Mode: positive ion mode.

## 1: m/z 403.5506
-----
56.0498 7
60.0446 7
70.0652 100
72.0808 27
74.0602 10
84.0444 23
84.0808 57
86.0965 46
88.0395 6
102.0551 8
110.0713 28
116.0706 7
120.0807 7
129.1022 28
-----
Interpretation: Small ions: 129.1022 C6H13N2O+, 120.0807 C8H10N+, 116.0706 C5H10NO2+, 110.0713 C5H8N3+, 102.0551 C4H8NO2+, 88.0395 C3H6NO2+, 86.0965 C5H12N+, 84.0808 C5H10N+, 84.0444 C4H6NO+, 74.0602 C3H8NO+, 72.0808 C4H10N+, 70.0652 C4H8N+, 60.0446 C2H6NO+, 56.0498 C3H6N+. Observed at 2.1 min.

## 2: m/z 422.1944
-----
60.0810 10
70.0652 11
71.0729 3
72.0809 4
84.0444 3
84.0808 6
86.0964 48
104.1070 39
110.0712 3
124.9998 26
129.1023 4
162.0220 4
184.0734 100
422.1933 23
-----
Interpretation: Small ions: 104.1070 C5H14NO+, 86.0964 C5H12N+, 84.0808 C5H10N+, 70.0652 C4H8N+, 60.0810 C3H10N+. Observed at 2.2 min.

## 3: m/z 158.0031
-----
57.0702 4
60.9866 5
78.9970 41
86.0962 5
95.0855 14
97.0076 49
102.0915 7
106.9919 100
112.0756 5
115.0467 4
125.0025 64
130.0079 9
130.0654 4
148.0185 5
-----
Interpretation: Unknown. Observed at 2.2 min.

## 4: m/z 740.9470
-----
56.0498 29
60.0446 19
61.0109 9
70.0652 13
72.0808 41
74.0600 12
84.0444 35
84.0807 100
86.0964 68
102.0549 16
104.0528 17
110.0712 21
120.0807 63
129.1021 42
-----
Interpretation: Small ions: 129.1021 C6H13N2O+, 120.0807 C8H10N+, 110.0712 C5H8N3+, 102.0549 C4H8NO2+, 86.0964 C5H12N+, 84.0807 C5H10N+, 84.0444 C4H6NO+, 74.0600 C3H8NO+, 72.0808 C4H10N+, 70.0652 C4H8N+, 60.0446 C2H6NO+, 56.0498 C3H6N+. Observed at 2.4 min.

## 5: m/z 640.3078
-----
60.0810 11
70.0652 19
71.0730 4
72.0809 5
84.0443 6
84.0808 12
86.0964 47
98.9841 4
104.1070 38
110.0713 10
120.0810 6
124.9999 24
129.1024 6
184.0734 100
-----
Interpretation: Small ions: 129.1024 C6H13N2O+, 120.0810 C8H10N+, 110.0713 C5H8N3+, 104.1070 C5H14NO+, 86.0964 C5H12N+, 84.0808 C5H10N+, 84.0443 C4H6NO+, 72.0809 C4H10N+, 70.0652 C4H8N+, 60.0810 C3H10N+. Observed at 2.4 min.

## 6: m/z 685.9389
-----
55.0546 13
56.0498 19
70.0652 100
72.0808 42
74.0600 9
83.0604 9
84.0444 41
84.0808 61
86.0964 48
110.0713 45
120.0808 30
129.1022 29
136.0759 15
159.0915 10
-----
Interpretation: Small ions: 159.0915 C10H11N2+, 136.0759 C8H10NO+, 129.1022 C6H13N2O+, 120.0808 C8H10N+, 110.0713 C5H8N3+, 86.0964 C5H12N+, 84.0808 C5H10N+, 84.0444 C4H6NO+, 83.0604 C4H7N2+, 74.0600 C3H8NO+, 72.0808 C4H10N+, 70.0652 C4H8N+, 56.0498 C3H6N+, 55.0546 C4H7+. Observed at 2.4 min.

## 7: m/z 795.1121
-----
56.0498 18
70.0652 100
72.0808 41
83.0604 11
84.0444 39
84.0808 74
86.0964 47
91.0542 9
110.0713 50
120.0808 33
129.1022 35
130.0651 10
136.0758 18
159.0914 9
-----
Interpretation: Small ions: 159.0914 C10H11N2+, 136.0758 C8H10NO+, 130.0651 C9H8N+, 129.1022 C6H13N2O+, 120.0808 C8H10N+, 110.0713 C5H8N3+, 91.0542 C7H7+, 86.0964 C5H12N+, 84.0808 C5H10N+, 84.0444 C4H6NO+, 83.0604 C4H7N2+, 72.0808 C4H10N+, 70.0652 C4H8N+, 56.0498 C3H6N+. Observed at 2.4 min.

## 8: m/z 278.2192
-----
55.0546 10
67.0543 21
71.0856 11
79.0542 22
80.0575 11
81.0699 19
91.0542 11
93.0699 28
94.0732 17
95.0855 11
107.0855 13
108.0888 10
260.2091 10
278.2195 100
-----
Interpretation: Tentatively the lipid FA 18:3;O (C18H30O3, [M+H-H2O]+). What was isolated is the M+1 isotope of that ion. Estimated probability 0.66. Observed at 2.8 min.

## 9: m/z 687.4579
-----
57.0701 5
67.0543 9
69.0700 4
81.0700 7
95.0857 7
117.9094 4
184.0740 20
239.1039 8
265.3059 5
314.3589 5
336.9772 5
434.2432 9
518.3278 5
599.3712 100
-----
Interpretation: Small ions: 95.0857 C7H11+, 81.0700 C6H9+, 67.0543 C5H7+, 57.0701 C4H9+. Observed at 3.7 min.

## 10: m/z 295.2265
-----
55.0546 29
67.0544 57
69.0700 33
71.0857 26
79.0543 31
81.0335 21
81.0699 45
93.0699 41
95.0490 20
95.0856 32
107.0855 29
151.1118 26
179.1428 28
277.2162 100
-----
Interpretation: C18H31O3+; most likely C18H30O3 as [M+H]+. No structure assigned. Likely class: Fatty Acyls. Estimated probability 0.98. Observed at 3.9 min.
Peak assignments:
- 55.0546 = C4H7+
- 67.0544 = C5H7+
- 69.0700 = C5H9+
- 71.0857 = C5H11+
- 79.0543 = C6H7+
- 81.0335 = C5H5O+
- 81.0699 = C6H9+
- 93.0699 = C7H9+
- 95.0490 = C6H7O+
- 95.0856 = C7H11+
- 107.0855 = C8H11+
- 151.1118 = C10H15O+
- 179.1428 = C12H19O+
- 277.2162 = C18H29O2+ loss of H2O

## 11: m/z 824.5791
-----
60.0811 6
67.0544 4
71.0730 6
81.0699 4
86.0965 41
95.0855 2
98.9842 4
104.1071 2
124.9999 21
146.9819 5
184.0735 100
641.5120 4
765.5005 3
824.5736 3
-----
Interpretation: Ion formula probably C44H84NNaO9P+. Likely class: Glycerophospholipids. Another ion of the same compound would help confirm this. Estimated probability 0.88. Observed at 4.1 min.
Peak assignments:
- 60.0811 = C3H10N+
- 86.0965 = C5H12N+
- 146.9819 = C2H5NaO4P+
- 824.5736 = C44H84NNaO9P+ (precursor)

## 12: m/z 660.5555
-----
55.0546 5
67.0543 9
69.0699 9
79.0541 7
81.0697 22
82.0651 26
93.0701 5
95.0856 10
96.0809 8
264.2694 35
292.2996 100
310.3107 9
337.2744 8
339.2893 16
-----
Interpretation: Ion formula probably C39H75NNaO5+. Another ion of the same compound would help confirm this. Estimated probability 0.61. Observed at 4.5 min.
Peak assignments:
- 55.0546 = C4H7+
- 67.0543 = C5H7+
- 69.0699 = C5H9+
- 79.0541 = C6H7+
- 81.0697 = C6H9+
- 82.0651 = C5H8N+
- 93.0701 = C7H9+
- 95.0856 = C7H11+
- 96.0809 = C6H10N+
- 264.2694 = C18H34N+
- 292.2996 = C20H38N+
- 310.3107 = C20H40NO+
- 337.2744 = C21H37O3+
- 339.2893 = C21H39O3+

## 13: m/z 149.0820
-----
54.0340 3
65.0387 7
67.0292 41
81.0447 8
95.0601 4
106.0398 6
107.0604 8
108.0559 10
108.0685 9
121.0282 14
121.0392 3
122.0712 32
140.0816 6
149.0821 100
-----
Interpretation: C7H9N4+; most likely C7H8N4 as [M+H]+. No structure assigned. Estimated probability 0.85. Observed at 5.3 min.
Candidates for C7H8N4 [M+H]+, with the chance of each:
- 5,7-dimethyl-[1,2,4]triazolo[1,5-a]pyrimidine, Cc1cc(C)n2ncnc2n1: 12%
- (4,6-Dimethylpyrimidin-2-yl)cyanamide, Cc1cc(C)nc(NC#N)n1: 6%
- 5,7-Dimethyl-[1,2,4]triazolo[4,3-a]pyrimidine, Cc1cc(C)n2cnnc2n1: 4%
- something else: 78%
Peak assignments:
- 54.0340 = C3H4N+ loss of C4H5N3
- 65.0387 = C5H5+ loss of C2H4N4
- 67.0292 = C3H3N2+ loss of C4H6N2
- 81.0447 = C4H5N2+ loss of C3H4N2
- 95.0601 = C5H7N2+ loss of C2H2N2
- 106.0398 = C5H4N3+ loss of C2H5N
- 107.0604 = C6H7N2+ loss of CH2N2
- 108.0559 = C5H6N3+ loss of C2H3N
- 108.0685 = C6H8N2+•
- 122.0712 = C6H8N3+ loss of HCN
- 149.0821 = C7H9N4+ (precursor)

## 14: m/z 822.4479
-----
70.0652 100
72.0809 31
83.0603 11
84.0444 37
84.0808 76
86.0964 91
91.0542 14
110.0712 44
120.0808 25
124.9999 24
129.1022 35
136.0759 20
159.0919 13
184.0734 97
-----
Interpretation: Small ions: 159.0919 C10H11N2+, 136.0759 C8H10NO+, 129.1022 C6H13N2O+, 120.0808 C8H10N+, 110.0712 C5H8N3+, 91.0542 C7H7+, 86.0964 C5H12N+, 84.0808 C5H10N+, 84.0444 C4H6NO+, 83.0603 C4H7N2+, 72.0809 C4H10N+, 70.0652 C4H8N+. Observed at 5.7 min.

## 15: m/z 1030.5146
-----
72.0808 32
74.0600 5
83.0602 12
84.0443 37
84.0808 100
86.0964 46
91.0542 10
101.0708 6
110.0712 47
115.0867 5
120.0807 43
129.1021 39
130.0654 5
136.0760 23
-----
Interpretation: Small ions: 136.0760 C8H10NO+, 129.1021 C6H13N2O+, 120.0807 C8H10N+, 110.0712 C5H8N3+, 101.0708 C4H9N2O+, 91.0542 C7H7+, 86.0964 C5H12N+, 84.0808 C5H10N+, 84.0443 C4H6NO+, 83.0602 C4H7N2+, 74.0600 C3H8NO+, 72.0808 C4H10N+. Observed at 6.0 min.

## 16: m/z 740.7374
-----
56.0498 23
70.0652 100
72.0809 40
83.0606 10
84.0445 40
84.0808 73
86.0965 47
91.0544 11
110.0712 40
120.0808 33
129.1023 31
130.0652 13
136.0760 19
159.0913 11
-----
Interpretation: Small ions: 159.0913 C10H11N2+, 136.0760 C8H10NO+, 130.0652 C9H8N+, 129.1023 C6H13N2O+, 120.0808 C8H10N+, 110.0712 C5H8N3+, 91.0544 C7H7+, 86.0965 C5H12N+, 84.0808 C5H10N+, 84.0445 C4H6NO+, 83.0606 C4H7N2+, 72.0809 C4H10N+, 70.0652 C4H8N+, 56.0498 C3H6N+. Observed at 6.0 min.

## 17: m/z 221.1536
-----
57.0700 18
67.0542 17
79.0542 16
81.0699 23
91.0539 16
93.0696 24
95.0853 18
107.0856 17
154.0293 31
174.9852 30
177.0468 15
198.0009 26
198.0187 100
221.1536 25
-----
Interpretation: Ion formula probably C14H21O2+. Observed at 6.0 min.

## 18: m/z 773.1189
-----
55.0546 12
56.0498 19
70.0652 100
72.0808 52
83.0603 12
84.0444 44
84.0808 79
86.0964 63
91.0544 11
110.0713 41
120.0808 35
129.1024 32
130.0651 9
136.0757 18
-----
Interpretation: Small ions: 136.0757 C8H10NO+, 130.0651 C9H8N+, 129.1024 C6H13N2O+, 120.0808 C8H10N+, 110.0713 C5H8N3+, 91.0544 C7H7+, 86.0964 C5H12N+, 84.0808 C5H10N+, 84.0444 C4H6NO+, 83.0603 C4H7N2+, 72.0808 C4H10N+, 70.0652 C4H8N+, 56.0498 C3H6N+, 55.0546 C4H7+. Observed at 6.0 min.

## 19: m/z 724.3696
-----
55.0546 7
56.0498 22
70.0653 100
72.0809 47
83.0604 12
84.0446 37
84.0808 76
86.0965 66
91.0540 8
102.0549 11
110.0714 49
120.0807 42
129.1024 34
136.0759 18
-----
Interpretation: Tentative formulas, best first: C41H50N5O7+ (98% of fragment height). Small ions: 136.0759 C8H10NO+, 129.1024 C6H13N2O+, 120.0807 C8H10N+, 110.0714 C5H8N3+, 102.0549 C4H8NO2+, 91.0540 C7H7+, 86.0965 C5H12N+, 84.0808 C5H10N+, 84.0446 C4H6NO+, 83.0604 C4H7N2+, 72.0809 C4H10N+, 70.0653 C4H8N+, 56.0498 C3H6N+, 55.0546 C4H7+. Observed at 6.0 min.

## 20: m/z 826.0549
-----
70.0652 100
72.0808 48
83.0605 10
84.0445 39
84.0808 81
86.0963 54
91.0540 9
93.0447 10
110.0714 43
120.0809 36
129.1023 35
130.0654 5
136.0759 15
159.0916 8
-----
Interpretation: Small ions: 159.0916 C10H11N2+, 136.0759 C8H10NO+, 130.0654 C9H8N+, 129.1023 C6H13N2O+, 120.0809 C8H10N+, 110.0714 C5H8N3+, 93.0447 C5H5N2+, 91.0540 C7H7+, 86.0963 C5H12N+, 84.0808 C5H10N+, 84.0445 C4H6NO+, 83.0605 C4H7N2+, 72.0808 C4H10N+, 70.0652 C4H8N+. Observed at 6.1 min.

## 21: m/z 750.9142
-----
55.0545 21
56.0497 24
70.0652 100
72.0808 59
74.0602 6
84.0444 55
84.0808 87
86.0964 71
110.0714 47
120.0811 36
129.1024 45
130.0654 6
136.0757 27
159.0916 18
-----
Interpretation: Small ions: 159.0916 C10H11N2+, 136.0757 C8H10NO+, 130.0654 C9H8N+, 129.1024 C6H13N2O+, 120.0811 C8H10N+, 110.0714 C5H8N3+, 86.0964 C5H12N+, 84.0808 C5H10N+, 84.0444 C4H6NO+, 74.0602 C3H8NO+, 72.0808 C4H10N+, 70.0652 C4H8N+, 56.0497 C3H6N+, 55.0545 C4H7+. Observed at 6.1 min.

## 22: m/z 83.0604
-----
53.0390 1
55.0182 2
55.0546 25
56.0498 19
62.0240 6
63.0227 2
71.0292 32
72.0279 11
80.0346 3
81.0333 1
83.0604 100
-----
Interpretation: C4H7N2+; most likely C4H6N2 as [M+H]+. No structure assigned. Observed at 7.5 min.

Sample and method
Species: Mus musculus
Mass spectrometer: Q Exactive
Study design: Mouse oesophagus tissue extracts from a Chagas disease model, comparing infected and uninfected animals collected at 12 and 89 days.
Preparation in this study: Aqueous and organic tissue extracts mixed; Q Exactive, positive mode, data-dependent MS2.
Method: Q Exactive, positive mode, ddMS2
Material: oesophagus tissue
Extract: aqueous and organic extracts mixed
Title: Mice GIMap Oesophagus Positive
